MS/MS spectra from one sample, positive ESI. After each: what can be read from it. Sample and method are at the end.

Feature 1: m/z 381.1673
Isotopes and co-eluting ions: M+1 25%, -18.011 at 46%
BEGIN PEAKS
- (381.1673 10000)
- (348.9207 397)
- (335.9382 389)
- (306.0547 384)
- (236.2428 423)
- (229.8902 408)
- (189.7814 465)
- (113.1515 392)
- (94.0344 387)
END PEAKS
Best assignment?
Tentative composition C21H26NaO5+. Observed at 22.8 min. Collision energy 23.

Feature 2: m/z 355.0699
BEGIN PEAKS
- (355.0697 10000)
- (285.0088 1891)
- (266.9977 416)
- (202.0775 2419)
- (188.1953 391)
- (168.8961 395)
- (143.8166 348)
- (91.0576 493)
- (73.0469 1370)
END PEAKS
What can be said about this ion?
Likely siloxane background ion. Observed at 22.5 min. Collision energy 23.

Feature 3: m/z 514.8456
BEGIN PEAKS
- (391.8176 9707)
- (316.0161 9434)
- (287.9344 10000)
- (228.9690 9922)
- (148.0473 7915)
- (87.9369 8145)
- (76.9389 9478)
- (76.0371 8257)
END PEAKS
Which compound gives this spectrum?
Likely inorganic or metal-containing ion. Observed at 22.6 min. Collision energy 23.

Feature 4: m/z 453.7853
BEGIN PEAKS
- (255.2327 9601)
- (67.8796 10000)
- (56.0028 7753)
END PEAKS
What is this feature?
Likely inorganic or metal-containing ion. This scan alone may not settle the call. Observed at 22.5 min. Collision energy 23.

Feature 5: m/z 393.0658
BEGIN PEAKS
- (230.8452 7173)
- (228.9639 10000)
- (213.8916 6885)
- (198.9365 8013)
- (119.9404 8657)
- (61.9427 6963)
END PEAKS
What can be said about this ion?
Likely inorganic or metal-containing ion. Observed at 22.7 min. Collision energy 23.

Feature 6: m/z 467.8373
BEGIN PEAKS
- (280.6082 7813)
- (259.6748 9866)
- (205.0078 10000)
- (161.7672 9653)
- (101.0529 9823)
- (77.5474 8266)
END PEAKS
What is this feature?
Likely inorganic or metal-containing ion. This scan alone may not settle the call. Observed at 22.6 min. Collision energy 23.

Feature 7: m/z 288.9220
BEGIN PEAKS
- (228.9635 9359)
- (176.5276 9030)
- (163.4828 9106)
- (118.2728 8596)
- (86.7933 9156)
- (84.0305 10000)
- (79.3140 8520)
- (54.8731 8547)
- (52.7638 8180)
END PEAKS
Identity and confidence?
Likely inorganic or metal-containing ion. This scan alone may not settle the call. Observed at 22.6 min. Collision energy 23.

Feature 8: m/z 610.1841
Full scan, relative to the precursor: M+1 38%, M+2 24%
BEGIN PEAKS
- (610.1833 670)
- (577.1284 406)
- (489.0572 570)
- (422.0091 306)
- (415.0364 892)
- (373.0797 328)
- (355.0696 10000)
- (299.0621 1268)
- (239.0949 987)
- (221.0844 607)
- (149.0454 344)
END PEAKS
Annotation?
Likely siloxane background ion. Observed at 22.6 min. Collision energy 23.

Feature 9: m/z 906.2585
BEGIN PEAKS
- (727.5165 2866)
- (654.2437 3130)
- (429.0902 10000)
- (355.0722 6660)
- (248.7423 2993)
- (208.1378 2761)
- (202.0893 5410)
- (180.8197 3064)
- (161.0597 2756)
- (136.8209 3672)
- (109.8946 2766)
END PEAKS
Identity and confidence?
Likely siloxane background ion. This scan alone may not settle the call. Observed at 22.4 min. Collision energy 23.

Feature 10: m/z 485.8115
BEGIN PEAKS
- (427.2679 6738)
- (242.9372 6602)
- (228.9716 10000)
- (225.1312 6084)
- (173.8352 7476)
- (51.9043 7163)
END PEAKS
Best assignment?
Likely inorganic or metal-containing ion. Observed at 22.6 min. Collision energy 23.

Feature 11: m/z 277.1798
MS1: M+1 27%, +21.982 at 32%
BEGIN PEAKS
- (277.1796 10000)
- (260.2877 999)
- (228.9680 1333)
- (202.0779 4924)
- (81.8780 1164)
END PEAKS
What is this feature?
Tentative composition C17H25O3+. This scan alone may not settle the call. Observed at 22.5 min. Collision energy 23.

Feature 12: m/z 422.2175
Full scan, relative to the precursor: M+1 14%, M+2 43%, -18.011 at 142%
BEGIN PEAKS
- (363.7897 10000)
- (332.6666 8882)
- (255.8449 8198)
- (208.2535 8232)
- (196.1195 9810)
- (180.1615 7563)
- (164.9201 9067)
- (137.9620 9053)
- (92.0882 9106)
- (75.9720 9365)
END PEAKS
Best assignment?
Tentative composition C22H32NO7+. This scan alone may not settle the call. Much of the strong signal is not assigned to this ion. Observed at 22.4 min. Collision energy 23.

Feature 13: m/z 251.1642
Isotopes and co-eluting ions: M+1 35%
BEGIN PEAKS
- (251.1643 10000) "C15H23O3+ (precursor)"
- (237.7733 1144)
- (227.0179 1326)
- (189.1299 1182)
- (135.0806 4775) "C9H11O+"
- (121.9733 1394)
- (82.0406 1224)
- (75.0442 1222) "C3H7O2+"
END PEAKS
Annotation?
Tentative composition C15H23O3+. Observed at 22.6 min. Collision energy 23.

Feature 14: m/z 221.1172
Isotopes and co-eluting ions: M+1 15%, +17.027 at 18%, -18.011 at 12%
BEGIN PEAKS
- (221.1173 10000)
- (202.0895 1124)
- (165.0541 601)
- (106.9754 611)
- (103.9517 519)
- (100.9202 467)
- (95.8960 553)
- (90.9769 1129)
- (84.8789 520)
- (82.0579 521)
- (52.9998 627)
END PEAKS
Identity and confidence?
Tentative composition C13H17O3+. May be an in-source fragment. Observed at 22.7 min. Collision energy 23.

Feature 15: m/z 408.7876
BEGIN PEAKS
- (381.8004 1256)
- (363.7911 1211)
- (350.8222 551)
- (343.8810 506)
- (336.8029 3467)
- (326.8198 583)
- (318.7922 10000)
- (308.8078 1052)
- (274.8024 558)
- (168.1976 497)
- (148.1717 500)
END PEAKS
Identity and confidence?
Likely inorganic or metal-containing ion. Observed at 22.6 min. Collision energy 23.

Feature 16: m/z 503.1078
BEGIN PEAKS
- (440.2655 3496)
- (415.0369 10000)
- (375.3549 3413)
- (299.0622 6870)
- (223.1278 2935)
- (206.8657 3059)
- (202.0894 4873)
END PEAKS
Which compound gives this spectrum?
Likely siloxane background ion. This scan alone may not settle the call. The spectrum may be mixed. Observed at 22.5 min. Collision energy 23.

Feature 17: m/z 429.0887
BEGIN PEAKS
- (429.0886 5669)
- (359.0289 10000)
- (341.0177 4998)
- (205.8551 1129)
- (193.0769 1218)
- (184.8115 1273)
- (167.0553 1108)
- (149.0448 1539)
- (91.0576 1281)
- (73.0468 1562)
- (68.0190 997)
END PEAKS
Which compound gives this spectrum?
Likely siloxane background ion. Observed at 22.4 min. Collision energy 23.

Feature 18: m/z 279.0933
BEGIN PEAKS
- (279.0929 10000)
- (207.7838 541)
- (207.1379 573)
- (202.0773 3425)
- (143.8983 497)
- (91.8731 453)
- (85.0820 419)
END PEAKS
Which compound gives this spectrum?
Tentative formulas, best first: C19H16Cl+, score 0.19. Observed at 22.8 min. Collision energy 23.

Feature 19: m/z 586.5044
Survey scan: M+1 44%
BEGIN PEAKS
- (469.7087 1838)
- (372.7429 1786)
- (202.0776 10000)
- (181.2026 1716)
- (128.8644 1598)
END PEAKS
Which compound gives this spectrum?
Ion formula C34H68NO6+; adduct and structure open. This scan alone may not settle the call. Observed at 22.5 min. Collision energy 23.

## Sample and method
Species: Homo sapiens
Mass spectrometer: Thermo Orbitrap Exploris 240
Strain: HFF-hTERT fibroblasts
Treatment: mock infection
Material: cultured fibroblast cells
Time: 24 hours post infection
Run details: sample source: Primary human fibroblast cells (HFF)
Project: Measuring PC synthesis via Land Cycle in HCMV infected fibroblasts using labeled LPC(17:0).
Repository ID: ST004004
